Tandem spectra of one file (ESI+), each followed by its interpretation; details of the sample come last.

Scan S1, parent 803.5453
301.1419|1 / 413.2646|100 C24H38NaO4+ / 549.4862|1 / 743.6179|1 / 803.5407|46 precursor
Annotation: Best ion formula, uncertain: C48H76NaO8+. (p = 0.53). Retention 12.0 min.

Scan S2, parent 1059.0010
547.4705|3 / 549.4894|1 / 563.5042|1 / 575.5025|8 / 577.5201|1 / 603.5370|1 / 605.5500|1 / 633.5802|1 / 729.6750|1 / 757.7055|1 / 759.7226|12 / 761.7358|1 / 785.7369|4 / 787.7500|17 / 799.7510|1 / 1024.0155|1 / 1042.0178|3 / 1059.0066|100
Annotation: No formula scored well. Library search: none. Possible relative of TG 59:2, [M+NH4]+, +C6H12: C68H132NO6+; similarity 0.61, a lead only. Retention 12.3 min.

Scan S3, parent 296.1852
121.0279|3 / 149.0225|100 C8H5O3+ / 205.0850|18 / 279.1585|22 C16H23O4+
Annotation: Likely Dibutyl phthalate, CCCCOC(=O)c1ccccc1C(=O)OCCCC or a close isomer (C16H22O4, [M+NH4]+). Likely class: Benzene and substituted derivatives. (p = 0.90). Retention 12.4 min.
Ranked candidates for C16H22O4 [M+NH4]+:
Dibutyl phthalate, CCCCOC(=O)c1ccccc1C(=O)OCCCC (45%)
Diisobutyl phthalate, CC(C)COC(=O)c1ccccc1C(=O)OCC(C)C (3%)
other (52%)

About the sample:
Organism: Aedes albopictus
Time: 11 days post-oviposition
Material: eggs
Method: QTOF positive mode
Treatment: short day photoperiod (8h light:16h dark), diapause
Data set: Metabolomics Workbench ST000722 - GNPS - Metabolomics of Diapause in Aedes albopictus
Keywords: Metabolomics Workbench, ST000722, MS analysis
